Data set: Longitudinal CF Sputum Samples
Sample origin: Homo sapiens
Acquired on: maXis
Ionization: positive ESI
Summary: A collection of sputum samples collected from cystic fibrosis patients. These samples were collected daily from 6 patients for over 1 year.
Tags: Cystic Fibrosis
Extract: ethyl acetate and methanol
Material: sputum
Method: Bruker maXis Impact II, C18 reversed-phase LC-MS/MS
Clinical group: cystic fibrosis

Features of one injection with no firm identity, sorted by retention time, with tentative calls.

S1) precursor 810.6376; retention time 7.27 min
[184.0737]=100
[207.9956]=11
[337.2755]=10 C24H35N+•
[339.2856]=7
[627.5368]=5
[629.5547]=4
[312.2872]=4
[474.3694]=4
[628.5459]=3
[389.3086]=3
[605.5385]=2
[146.9835]=2
[264.2647]=2
[670.6217]=2
Annotation?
Tentative composition C47H89NO7P+. This scan alone may not settle the call.

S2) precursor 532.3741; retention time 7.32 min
[184.0736]=100
[532.3774]=45 C28H55NO6P+ precursor
[104.1072]=31 C5H14NO+
[124.9977]=27
[181.0248]=13 C5H10O5P+
[240.0982]=12 C8H19NO5P+
[391.3163]=11
[110.1050]=7
[184.1230]=6
[166.0599]=6
[131.0830]=6
[225.1949]=5
[389.3086]=5
[274.1851]=5
[393.3416]=4
[360.3187]=4
[363.0512]=4
[209.0837]=4
[123.1137]=4
[392.3184]=4
[513.4433]=4
[155.0139]=4
Best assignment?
Ion C28H55NO6P+, likely [M+H]+ of C28H54NO6P; structure open. Likely class: Glycerophospholipids.

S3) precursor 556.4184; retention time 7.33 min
[312.2893]=100 C19H38NO2+
[313.2942]=26
[255.2301]=17
[556.4128]=10 C31H58NO7+ precursor
[145.0523]=6
[312.3526]=5
[256.2361]=5
[495.2752]=5
[338.3047]=5 C21H40NO2+
[102.0907]=4 C5H12NO+
[272.2648]=4
[81.0684]=4
[123.1181]=4
[239.1297]=3
[472.2536]=3
[200.0200]=3
[320.3288]=3
[394.3603]=3
[167.0715]=3
[86.0978]=3
[176.9879]=3
[307.2623]=3
Which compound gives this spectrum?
Ion C31H58NO7+, likely [M+H]+ of C31H57NO7; structure open. This scan alone may not settle the call.
Ranked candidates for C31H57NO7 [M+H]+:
- CCCCCCCCCCCCCC(=O)OCCN1C(C)(C)CC(OC(=O)CCC(=O)OCCO)CC1(C)C (in silico) (0.13)
- something else (0.87)

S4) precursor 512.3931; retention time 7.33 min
[312.2880]=100 C19H38NO2+
[255.2310]=54 C16H31O2+
[313.2903]=20
[512.3940]=16 C29H54NO6+ precursor
[102.0918]=12 C5H12NO+
[123.1181]=10
[338.3055]=7 C21H40NO2+
[256.2348]=5
[272.2565]=4
[124.1191]=3
[394.3677]=3
[314.2870]=3
[128.1057]=2
What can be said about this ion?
Tentative composition C29H54NO6+. This scan alone may not settle the call.

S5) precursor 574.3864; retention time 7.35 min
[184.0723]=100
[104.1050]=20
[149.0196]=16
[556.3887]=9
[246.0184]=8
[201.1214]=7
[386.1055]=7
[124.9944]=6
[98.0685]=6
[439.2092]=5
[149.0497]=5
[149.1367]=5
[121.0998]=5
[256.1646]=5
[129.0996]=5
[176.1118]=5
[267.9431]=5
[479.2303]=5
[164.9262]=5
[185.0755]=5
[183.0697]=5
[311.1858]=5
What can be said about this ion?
A weak lead: LPC 22:3, C30H56NO7P, [M+H]+. This scan alone may not settle the call.

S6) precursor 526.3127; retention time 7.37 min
[341.3034]=100 C21H41O3+
[184.0731]=69
[342.3067]=28
[98.9836]=15 H4O4P+
[155.0109]=15 C3H8O5P+
[354.2981]=14 C21H40NO3+
[173.0190]=11
[109.1012]=5 C8H13+
[88.0406]=5
[106.0519]=4
[86.0958]=3
[355.2997]=3
[308.2943]=3
[185.0769]=3
[123.1152]=3
[104.1068]=3
[343.3064]=2
[285.2800]=2
[124.9983]=2
Annotation?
A weak lead: LPS 18:0, C24H48NO9P, [M+H]+.

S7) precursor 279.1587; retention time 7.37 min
[149.0225]=100 C8H5O3+
[121.0293]=17
[150.0271]=11
[205.0603]=4
[122.0307]=3
[123.0776]=3
[95.0827]=3
[165.9970]=2
[224.0615]=2
[167.0312]=2
[202.0637]=2
[118.9238]=2
[202.1331]=2
What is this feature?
Ion C16H23O4+, likely [M+H]+ of C16H22O4; structure open.
Ranked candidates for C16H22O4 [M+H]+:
- Diisobutyl phthalate, CC(C)COC(=O)c1ccccc1C(=O)OCC(C)C (0.19)
- Dibutyl phthalate, CCCCOC(=O)c1ccccc1C(=O)OCCCC (0.09)
- Octyl hydrogen phthalate, CCCCCCCCOC(=O)c1ccccc1C(=O)O (0.09)
- something else (0.63)

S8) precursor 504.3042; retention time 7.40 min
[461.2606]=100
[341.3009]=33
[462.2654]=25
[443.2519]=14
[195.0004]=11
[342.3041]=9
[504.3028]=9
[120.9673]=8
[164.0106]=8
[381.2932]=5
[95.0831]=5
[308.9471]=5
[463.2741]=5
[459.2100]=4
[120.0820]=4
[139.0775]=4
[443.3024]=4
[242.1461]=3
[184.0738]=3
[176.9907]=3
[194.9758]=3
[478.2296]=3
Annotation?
Ion formula C23H48NNaO7P+; adduct and structure open. This scan alone may not settle the call.
